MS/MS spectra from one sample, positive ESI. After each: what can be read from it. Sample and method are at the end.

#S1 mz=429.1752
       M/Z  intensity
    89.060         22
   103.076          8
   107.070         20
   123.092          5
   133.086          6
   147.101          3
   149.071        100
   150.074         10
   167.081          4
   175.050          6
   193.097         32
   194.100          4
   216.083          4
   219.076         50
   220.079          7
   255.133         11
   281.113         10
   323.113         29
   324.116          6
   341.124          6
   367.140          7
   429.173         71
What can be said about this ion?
Composition C18H30NaO10+; not identified further. This ion alone may not settle the call. Retention 3.2 min.

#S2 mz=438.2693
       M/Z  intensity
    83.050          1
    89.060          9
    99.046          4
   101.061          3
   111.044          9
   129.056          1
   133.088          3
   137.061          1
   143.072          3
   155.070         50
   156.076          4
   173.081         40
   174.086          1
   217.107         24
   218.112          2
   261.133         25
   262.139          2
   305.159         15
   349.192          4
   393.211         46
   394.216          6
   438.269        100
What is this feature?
Losses from the precursor: C2H7N to 393.211. Fragments with one fitting formula: 101.061 C5H9O2+, 99.046 C5H7O2+, 89.060 C4H9O2+. Formula candidates: C20H40NO9+ (score 0.44, explains 88%); C24H40NO4S+ (score 0.17, explains 93%). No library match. Retention 3.2 min.

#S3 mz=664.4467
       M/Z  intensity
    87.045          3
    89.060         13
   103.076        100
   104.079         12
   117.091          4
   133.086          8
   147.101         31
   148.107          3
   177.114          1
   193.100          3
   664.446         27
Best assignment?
Ion C30H66NO14+, likely [M+NH4]+ of C30H62O14; structure open. This scan alone may not settle the call. (p = 0.89). Retention 3.2 min.
Peaks: 664.446 C30H66NO14+ precursor; 147.101 C7H15O3+; 117.091 C6H13O2+; 103.076 C5H11O2+; 89.060 C4H9O2+

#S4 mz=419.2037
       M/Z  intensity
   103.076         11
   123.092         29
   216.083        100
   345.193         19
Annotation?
Ion formula probably C18H36KO8+. This ion alone may not settle the call. Retention 3.3 min.

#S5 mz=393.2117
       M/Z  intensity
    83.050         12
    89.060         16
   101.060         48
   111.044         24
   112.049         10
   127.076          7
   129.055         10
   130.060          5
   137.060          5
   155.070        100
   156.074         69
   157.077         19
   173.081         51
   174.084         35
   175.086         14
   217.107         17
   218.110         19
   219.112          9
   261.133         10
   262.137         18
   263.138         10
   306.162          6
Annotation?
Ion C18H33O9+, likely [M+H]+ of C18H32O9; structure open. (p = 0.87). Retention 3.3 min.
Peaks: 261.133 C12H21O6+ (loss of C6H12O3); 217.107 C10H17O5+ (loss of C8H16O4); 173.081 C8H13O4+; 137.060 C8H9O2+; 129.055 C6H9O3+; 127.076 C7H11O2+; 111.044 C6H7O2+; 101.060 C5H9O2+; 89.060 C4H9O2+; 83.050 C5H7O+

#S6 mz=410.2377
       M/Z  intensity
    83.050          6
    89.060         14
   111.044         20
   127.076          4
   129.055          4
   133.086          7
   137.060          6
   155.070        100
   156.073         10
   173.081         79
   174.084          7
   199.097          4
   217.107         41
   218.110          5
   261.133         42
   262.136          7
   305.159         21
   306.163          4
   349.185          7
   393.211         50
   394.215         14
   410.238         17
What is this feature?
Ion C18H36NO9+, likely [M+NH4]+ of C18H32O9; structure open. (p = 0.89). Retention 3.3 min.
Ranked candidates for C18H32O9 [M+NH4]+: O=C1CCCCC(=O)OCCOCCOCCOCCOCCOCCO1 (in silico) (0.12); something else (0.88)
Peaks: 410.238 C18H36NO9+ precursor; 393.211 C18H33O9+ (loss of NH3); 349.185 C16H29O8+ (loss of C2H7NO); 305.159 C14H25O7+ (loss of C4H11NO2); 261.133 C12H21O6+ (loss of C6H15NO3); 217.107 C10H17O5+ (loss of C8H19NO4); 199.097 C10H15O4+; 173.081 C8H13O4+; 137.060 C8H9O2+; 111.044 C6H7O2+; 89.060 C4H9O2+; 83.050 C5H7O+

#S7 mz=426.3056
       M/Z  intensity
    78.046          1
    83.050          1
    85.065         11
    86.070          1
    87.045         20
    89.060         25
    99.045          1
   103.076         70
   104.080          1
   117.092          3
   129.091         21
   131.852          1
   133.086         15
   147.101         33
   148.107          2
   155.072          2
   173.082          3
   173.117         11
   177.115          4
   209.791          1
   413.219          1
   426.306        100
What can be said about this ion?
Ion formula probably C20H44NO8+. This ion alone may not settle the call. (p = 0.73). Retention 3.3 min.
Peaks: 426.306 C20H44NO8+ precursor; 173.117 C9H17O3+; 147.101 C7H15O3+; 129.091 C7H13O2+; 103.076 C5H11O2+; 89.060 C4H9O2+; 87.045 C4H7O2+; 85.065 C5H9O+

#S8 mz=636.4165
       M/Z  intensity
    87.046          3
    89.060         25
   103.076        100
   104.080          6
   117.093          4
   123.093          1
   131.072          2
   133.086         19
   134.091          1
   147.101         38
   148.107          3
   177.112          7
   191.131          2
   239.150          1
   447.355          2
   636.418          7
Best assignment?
Ion C28H62NO14+, likely [M+NH4]+ of C28H58O14; structure open. Class: Organooxygen compounds. (p = 0.87). Retention 3.3 min.
Ranked candidates for C28H58O14 [M+NH4]+: COCCOCCOCCOCCOCCOCCOCCOCCOCCOCCOCCOCCOCCOC (0.49); something else (0.51)
Peaks: 636.418 C28H62NO14+ precursor; 177.112 C8H17O4+; 147.101 C7H15O3+; 103.076 C5H11O2+; 89.060 C4H9O2+

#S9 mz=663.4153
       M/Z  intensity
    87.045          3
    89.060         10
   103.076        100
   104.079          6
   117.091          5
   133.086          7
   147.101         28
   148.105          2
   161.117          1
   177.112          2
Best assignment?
[M+H]+ of C30H62O15; best candidate, uncertain: COCCOCCOCCOCCOCCOCCOCCOCCOCCOCCOCCOCCOCCOCCOC. Class: Organooxygen compounds. (p = 0.61). Retention 3.3 min.
Ranked candidates for C30H62O15 [M+H]+: COCCOCCOCCOCCOCCOCCOCCOCCOCCOCCOCCOCCOCCOCCOC (0.61); something else (0.39)
Peaks: 147.101 C7H15O3+; 117.091 C6H13O2+; 103.076 C5H11O2+; 89.060 C4H9O2+

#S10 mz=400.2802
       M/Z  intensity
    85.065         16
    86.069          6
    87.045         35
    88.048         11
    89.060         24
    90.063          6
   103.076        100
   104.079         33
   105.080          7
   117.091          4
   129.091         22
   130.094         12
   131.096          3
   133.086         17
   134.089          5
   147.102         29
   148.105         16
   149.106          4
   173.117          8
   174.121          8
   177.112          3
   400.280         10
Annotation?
Fragments with one fitting formula: 89.060 C4H9O2+, 87.045 C4H7O2+. Formula: undetermined. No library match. Retention 3.3 min.

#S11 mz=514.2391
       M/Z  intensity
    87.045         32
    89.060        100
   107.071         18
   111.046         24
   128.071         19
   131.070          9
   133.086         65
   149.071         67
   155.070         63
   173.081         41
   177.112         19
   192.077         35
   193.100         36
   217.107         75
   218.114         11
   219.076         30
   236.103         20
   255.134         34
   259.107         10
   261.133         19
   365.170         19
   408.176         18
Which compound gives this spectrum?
Ion C23H36N3O10+, likely [M+H]+ of C23H35N3O10; structure open. (p = 0.90). Retention 3.3 min.
Peaks: 408.176 C19H26N3O7+ (loss of C4H10O3); 365.170 C18H25N2O6+ (loss of C5H11NO4); 261.133 C12H21O6+; 259.107 C14H15N2O3+; 255.134 C12H19N2O4+; 236.103 C11H14N3O3+; 219.076 C11H11N2O3+; 218.114 C8H16N3O4+; 217.107 C10H17O5+; 193.100 C15H13+; 192.077 C9H10N3O2+; 177.112 C8H17O4+; 173.081 C8H13O4+; 149.071 C8H9N2O+; 131.070 C6H11O3+; 128.071 C6H10NO2+; 111.046 C6H7O2+; 107.071 C4H11O3+; 89.060 C4H9O2+; 87.045 C4H7O2+

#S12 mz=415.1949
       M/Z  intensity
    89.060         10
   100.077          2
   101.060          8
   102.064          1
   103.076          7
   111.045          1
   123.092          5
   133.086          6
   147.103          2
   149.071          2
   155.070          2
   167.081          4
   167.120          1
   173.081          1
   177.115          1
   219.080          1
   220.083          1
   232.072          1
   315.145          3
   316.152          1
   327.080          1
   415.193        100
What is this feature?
Ion C18H32NaO9+, likely [M+Na]+ of C18H32O9; structure open. This ion alone may not settle the call. (p = 0.84). Retention 3.3 min.
Peaks: 415.193 C18H32NaO9+ precursor; 173.081 C8H13O4+; 111.045 C6H7O2+; 103.076 C5H11O2+; 101.060 C5H9O2+; 89.060 C4H9O2+

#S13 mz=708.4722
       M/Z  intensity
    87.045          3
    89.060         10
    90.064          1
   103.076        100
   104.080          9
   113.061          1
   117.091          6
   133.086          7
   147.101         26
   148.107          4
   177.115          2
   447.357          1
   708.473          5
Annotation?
Ion formula probably C32H70NO15+. (p = 0.64). Retention 3.3 min.
Ranked candidates for C32H66O15 [M+NH4]+: COCCOCCOCCOCCOCCOCCOCCOCCOCCOCCOCCOCCOCCOCCOC(C)C (in silico) (0.05); COCCOCCOCCOCCOCC(C)(COCCOCCOCCOCCOC)COCCOCCOCCOCCOC (0.04); CCCOCCOCCOCCOCCOCCOCCOCCOCCOCCOCCOCCOCCOCCOCCOC (in silico) (0.04); something else (0.87)
Peaks: 708.473 C32H70NO15+ precursor; 147.101 C7H15O3+; 117.091 C6H13O2+; 103.076 C5H11O2+; 89.060 C4H9O2+

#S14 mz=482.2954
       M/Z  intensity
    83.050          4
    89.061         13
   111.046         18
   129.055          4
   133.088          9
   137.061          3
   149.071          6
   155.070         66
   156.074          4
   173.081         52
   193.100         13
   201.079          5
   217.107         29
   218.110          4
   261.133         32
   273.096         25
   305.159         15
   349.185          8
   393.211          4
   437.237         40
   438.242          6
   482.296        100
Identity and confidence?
Ion formula probably C22H44NO10+. (p = 0.60). Retention 3.3 min.
Peaks: 482.296 C22H44NO10+ precursor; 437.237 C20H37O10+ (loss of C2H7N); 393.211 C18H33O9+ (loss of C4H11NO); 349.185 C16H29O8+ (loss of C6H15NO2); 305.159 C14H25O7+ (loss of C8H19NO3); 261.133 C12H21O6+; 217.107 C10H17O5+; 193.100 C15H13+; 173.081 C8H13O4+; 137.061 C8H9O2+; 129.055 C6H9O3+; 111.046 C6H7O2+; 89.061 C4H9O2+; 83.050 C5H7O+

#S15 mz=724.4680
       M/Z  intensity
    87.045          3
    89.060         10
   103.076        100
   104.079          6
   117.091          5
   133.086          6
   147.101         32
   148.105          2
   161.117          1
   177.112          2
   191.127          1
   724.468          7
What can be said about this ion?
[M+NH4]+ of C32H66O16; best candidate, uncertain: COCCOCCOCCOCCOCCOCCOCCOCCOCCOCCOCCOCCOCCOCCOCCOC. Class: Organooxygen compounds. (p = 0.67). Retention 3.3 min.
Ranked candidates for C32H66O16 [M+NH4]+: COCCOCCOCCOCCOCCOCCOCCOCCOCCOCCOCCOCCOCCOCCOCCOC (0.67); something else (0.33)
Peaks: 724.468 C32H70NO16+ precursor; 147.101 C7H15O3+; 117.091 C6H13O2+; 103.076 C5H11O2+; 89.060 C4H9O2+

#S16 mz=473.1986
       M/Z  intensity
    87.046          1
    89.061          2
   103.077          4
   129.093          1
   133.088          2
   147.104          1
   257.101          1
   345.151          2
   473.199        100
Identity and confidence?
Composition C20H34NaO11+; not identified further. This ion alone may not settle the call. Retention 3.3 min.

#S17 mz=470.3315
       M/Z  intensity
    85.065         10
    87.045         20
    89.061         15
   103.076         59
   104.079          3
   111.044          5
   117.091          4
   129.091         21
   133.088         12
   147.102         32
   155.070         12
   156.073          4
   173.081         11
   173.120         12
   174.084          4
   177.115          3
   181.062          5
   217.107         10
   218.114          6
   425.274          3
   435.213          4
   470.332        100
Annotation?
Fragments with one fitting formula: 89.061 C4H9O2+, 87.045 C4H7O2+. Formula: undetermined. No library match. Retention 3.3 min.

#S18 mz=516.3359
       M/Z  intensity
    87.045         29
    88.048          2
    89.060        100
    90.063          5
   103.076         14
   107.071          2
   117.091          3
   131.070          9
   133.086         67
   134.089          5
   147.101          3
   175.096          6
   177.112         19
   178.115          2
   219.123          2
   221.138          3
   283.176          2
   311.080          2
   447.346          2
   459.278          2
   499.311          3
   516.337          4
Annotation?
Ion formula probably C23H50NO11+. Class: Organooxygen compounds. (p = 0.67). Retention 3.4 min.
Ranked candidates for C23H46O11 [M+NH4]+: C=CCOCCOCCOCCOCCOCCOCCOCCOCCOCCOCCO (0.15); C=C(C)OCCOCCOCCOCCOCCOCCOCCOCCOCCOCCO (in silico) (0.07); something else (0.78)
Peaks: 516.337 C23H50NO11+ precursor; 177.112 C8H17O4+; 175.096 C8H15O4+; 131.070 C6H11O3+; 103.076 C5H11O2+; 89.060 C4H9O2+; 87.045 C4H7O2+

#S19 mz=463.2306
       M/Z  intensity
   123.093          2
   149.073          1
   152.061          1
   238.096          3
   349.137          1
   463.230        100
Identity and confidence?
Ion C20H40KO9+, likely [M+K]+ of C20H40O9; structure open. Class: Organooxygen compounds. This ion alone may not settle the call. (p = 0.85). Retention 3.4 min.
Peaks: 463.230 C20H40KO9+ precursor; 149.073 C8H14K+

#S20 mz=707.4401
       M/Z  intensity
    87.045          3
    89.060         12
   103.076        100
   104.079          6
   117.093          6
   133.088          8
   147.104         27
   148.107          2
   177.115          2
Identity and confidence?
Ion formula probably C32H67O16+. (p = 0.64). Retention 3.4 min.
Ranked candidates for C32H66O16 [M+H]+: COCCOCCOCCOCCOCCOCCOCCOCCOCCOCCOCCOCCOCCOCCOCCOC (0.46); something else (0.54)
Peaks: 117.093 C6H13O2+; 103.076 C5H11O2+; 89.060 C4H9O2+

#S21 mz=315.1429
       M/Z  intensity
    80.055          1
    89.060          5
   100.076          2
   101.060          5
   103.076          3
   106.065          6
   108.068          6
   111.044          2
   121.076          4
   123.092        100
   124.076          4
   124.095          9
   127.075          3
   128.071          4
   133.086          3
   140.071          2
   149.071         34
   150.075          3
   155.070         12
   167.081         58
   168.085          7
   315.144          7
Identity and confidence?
Fragments with one fitting formula: 123.092 C7H11N2+, 106.065 C7H8N+. Formula: undetermined. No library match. Retention 3.4 min.

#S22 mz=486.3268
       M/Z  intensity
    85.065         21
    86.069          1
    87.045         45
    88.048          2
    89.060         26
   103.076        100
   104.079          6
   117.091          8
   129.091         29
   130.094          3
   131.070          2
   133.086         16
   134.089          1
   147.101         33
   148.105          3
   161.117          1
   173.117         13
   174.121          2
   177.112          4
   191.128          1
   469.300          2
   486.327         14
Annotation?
[M+NH4]+ of C22H44O10; best candidate, uncertain: C=CCOCCOCCOCCOCCOCCOCCOCCOCCOCCOC. Class: Organooxygen compounds. (p = 0.61). Retention 3.4 min.
Ranked candidates for C22H44O10 [M+NH4]+: C=CCOCCOCCOCCOCCOCCOCCOCCOCCOCCOC (0.61); something else (0.39)
Peaks: 486.327 C22H48NO10+ precursor; 177.112 C8H17O4+; 173.117 C9H17O3+; 147.101 C7H15O3+; 129.091 C7H13O2+; 117.091 C6H13O2+; 103.076 C5H11O2+; 89.060 C4H9O2+; 87.045 C4H7O2+; 85.065 C5H9O+

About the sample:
Species: Homo sapiens
Mass spectrometer: Q Exactive
Study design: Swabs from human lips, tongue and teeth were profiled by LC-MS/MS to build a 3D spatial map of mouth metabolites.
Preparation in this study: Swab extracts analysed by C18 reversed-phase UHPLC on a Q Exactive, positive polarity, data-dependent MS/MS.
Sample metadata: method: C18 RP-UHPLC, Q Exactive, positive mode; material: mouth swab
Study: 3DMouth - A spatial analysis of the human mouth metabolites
Keywords: Human, Swab, Mouth, Teeth
Repository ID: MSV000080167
